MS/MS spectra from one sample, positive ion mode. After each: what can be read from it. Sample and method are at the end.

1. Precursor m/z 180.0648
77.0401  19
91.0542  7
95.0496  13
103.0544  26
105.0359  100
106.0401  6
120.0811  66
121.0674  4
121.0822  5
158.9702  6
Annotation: Likely Hippuric acid, O=C(O)CNC(=O)c1ccccc1 (C9H9NO3, [M+H]+). Retention time: 189 s.

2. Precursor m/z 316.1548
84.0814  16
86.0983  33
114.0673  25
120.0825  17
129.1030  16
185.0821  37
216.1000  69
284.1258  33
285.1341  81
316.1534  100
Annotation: By mass alone: 84.0814 C5H10N+. Formula: undetermined. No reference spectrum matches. Retention time: 190 s.

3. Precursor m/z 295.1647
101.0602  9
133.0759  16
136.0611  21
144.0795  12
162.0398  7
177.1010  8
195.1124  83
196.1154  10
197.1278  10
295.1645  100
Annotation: Tentatively H-Leu-Tyr-OH, CC(C)CC(N)C(=O)NC(Cc1ccc(O)cc1)C(=O)O or a related isomer (C15H22N2O4, [M+H]+). Likely class: Carboxylic acids and derivatives. A better scan would help confirm this. Retention time: 193 s.
Assigned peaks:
101.0602 C5H9O2+
133.0759 C8H9N2+
136.0611 C4H10NO4+
195.1124 C10H15N2O2+
197.1278 C10H17N2O2+ (C5H6O2 lost)
295.1645 C15H23N2O4+ (precursor)

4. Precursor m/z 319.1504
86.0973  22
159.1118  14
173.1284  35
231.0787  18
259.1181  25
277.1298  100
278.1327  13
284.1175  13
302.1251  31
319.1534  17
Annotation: Best ion formula, uncertain: C14H19N6O3+. A better scan would help confirm this. Retention time: 194 s.
Assigned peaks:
86.0973 C5H12N+
159.1118 C7H15N2O2+
259.1181 C13H15N4O2+ (CH4N2O lost)
277.1298 C13H17N4O3+ (CH2N2 lost)
302.1251 C14H16N5O3+ (NH3 lost)
319.1534 C14H19N6O3+ (precursor)

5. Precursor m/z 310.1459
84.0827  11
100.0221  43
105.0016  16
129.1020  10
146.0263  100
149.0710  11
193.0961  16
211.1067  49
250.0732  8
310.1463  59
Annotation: Best ion formula, uncertain: C16H24NO3S+. A better scan would help confirm this. Retention time: 197 s.
Assigned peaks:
100.0221 C4H6NS+
146.0263 C5H8NO2S+
310.1463 C16H24NO3S+ (precursor)
Structure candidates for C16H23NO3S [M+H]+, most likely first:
CCC(C)(C)c1ccc(OCC2NC(C(=O)O)CS2)cc1, p=21%
Cc1ccc(C(C)(C)C)c(OCC2NC(C(=O)O)CS2)c1, p=4%
not listed, p=75%

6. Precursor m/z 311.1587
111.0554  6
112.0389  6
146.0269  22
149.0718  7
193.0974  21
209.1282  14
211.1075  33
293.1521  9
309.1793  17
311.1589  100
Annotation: Best ion formula, uncertain: C15H23N2O5+. A better scan would help confirm this. Retention time: 198 s.
Assigned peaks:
111.0554 C5H7N2O+
112.0389 C5H6NO2+
193.0974 C10H13N2O2+
209.1282 C11H17N2O2+
211.1075 C10H15N2O3+
311.1589 C15H23N2O5+ (precursor)

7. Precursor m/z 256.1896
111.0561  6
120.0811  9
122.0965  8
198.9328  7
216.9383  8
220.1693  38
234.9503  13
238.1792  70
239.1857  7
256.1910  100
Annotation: Best ion formula, uncertain: C14H26NO3+. Retention time: 199 s.
Assigned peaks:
120.0811 C8H10N+
122.0965 C8H12N+
220.1693 C14H22NO+ (2 H2O lost)
238.1792 C14H24NO2+ (H2O lost)
256.1910 C14H26NO3+ (precursor)

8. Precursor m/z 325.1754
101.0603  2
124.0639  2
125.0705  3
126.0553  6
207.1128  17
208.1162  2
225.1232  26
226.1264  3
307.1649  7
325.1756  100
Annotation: Best ion formula, uncertain: C16H25N2O5+. A better scan would help confirm this. Retention time: 200 s.
Assigned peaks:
101.0603 C5H9O2+
125.0705 C6H9N2O+
126.0553 C6H8NO2+
207.1128 C11H15N2O2+
225.1232 C11H17N2O3+
307.1649 C16H23N2O4+ (H2O lost)
325.1756 C16H25N2O5+ (precursor)

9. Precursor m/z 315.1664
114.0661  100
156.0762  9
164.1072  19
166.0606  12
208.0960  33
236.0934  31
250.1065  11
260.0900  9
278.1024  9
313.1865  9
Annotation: By mass alone: 164.1072 C10H14NO+, 156.0762 C6H10N3O2+, 114.0661 C4H8N3O+. Formula: undetermined. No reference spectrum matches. Retention time: 202 s.

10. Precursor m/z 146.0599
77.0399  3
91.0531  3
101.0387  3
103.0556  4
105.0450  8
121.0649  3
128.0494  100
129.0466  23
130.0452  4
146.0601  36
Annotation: Composition C9H8NO+; not identified further. A better scan would help confirm this. Retention time: 220 s.
Assigned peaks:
128.0494 C9H6N+ (H2O lost)
146.0601 C9H8NO+ (precursor)

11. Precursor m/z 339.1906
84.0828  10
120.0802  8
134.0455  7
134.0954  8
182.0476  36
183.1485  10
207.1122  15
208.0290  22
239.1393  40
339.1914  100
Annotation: By mass alone: 120.0802 C8H10N+. Formula: undetermined. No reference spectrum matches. Retention time: 224 s.

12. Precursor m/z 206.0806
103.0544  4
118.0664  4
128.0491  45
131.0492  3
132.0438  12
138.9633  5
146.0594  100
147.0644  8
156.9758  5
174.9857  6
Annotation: [M+H]+ of C11H11NO3; best candidate, uncertain: Methyl oxindole-3-acetate, COC(=O)CC1C(=O)Nc2ccccc21. Likely class: Indoles and derivatives. Retention time: 243 s.
Assigned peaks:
128.0491 C9H6N+ (C2H6O3 lost)
132.0438 C8H6NO+ (C3H6O2 lost)
146.0594 C9H8NO+ (C2H4O2 lost)
Structure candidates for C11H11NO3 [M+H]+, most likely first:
Methyl oxindole-3-acetate, COC(=O)CC1C(=O)Nc2ccccc21, p=69%
2-(4-oxo-2,3-dihydro-1H-quinolin-2-yl)acetic acid, O=C(O)CC1CC(=O)c2ccccc2N1, p=4%
not listed, p=27%

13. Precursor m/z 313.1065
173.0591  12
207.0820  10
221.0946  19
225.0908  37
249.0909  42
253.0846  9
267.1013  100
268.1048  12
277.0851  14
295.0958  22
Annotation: Ion C18H17O5+, likely [M+H]+ of C18H16O5; structure open. Retention time: 248 s.
Assigned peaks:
173.0591 C11H9O2+
225.0908 C15H13O2+ (C3H4O3 lost)
249.0909 C17H13O2+ (CH2O2 + H2O lost)
253.0846 C16H13O3+ (C2H4O2 lost)
267.1013 C17H15O3+ (CH2O2 lost)
277.0851 C18H13O3+ (2 H2O lost)
295.0958 C18H15O4+ (H2O lost)

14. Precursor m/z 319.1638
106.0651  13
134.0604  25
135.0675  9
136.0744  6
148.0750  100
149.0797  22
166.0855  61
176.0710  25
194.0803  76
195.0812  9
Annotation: Ion C17H23N2O4+, likely [M+H]+ of C17H22N2O4; structure open. Retention time: 256 s.
Assigned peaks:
106.0651 C7H8N+
134.0604 C8H8NO+
148.0750 C9H10NO+
166.0855 C9H12NO2+
176.0710 C10H10NO2+
194.0803 C10H12NO3+

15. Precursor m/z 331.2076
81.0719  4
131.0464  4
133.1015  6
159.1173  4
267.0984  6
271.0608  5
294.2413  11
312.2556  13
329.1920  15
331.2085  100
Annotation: Best ion formula, uncertain: C13H27N6O4+. The call may need more than this one scan. Retention time: 257 s.

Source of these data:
Sample origin: Mus musculus
Acquired on: maXis
Preparation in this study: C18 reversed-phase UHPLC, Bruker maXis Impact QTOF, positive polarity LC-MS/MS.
Method: C18 reversed-phase UHPLC, positive mode, maXis Impact
Project: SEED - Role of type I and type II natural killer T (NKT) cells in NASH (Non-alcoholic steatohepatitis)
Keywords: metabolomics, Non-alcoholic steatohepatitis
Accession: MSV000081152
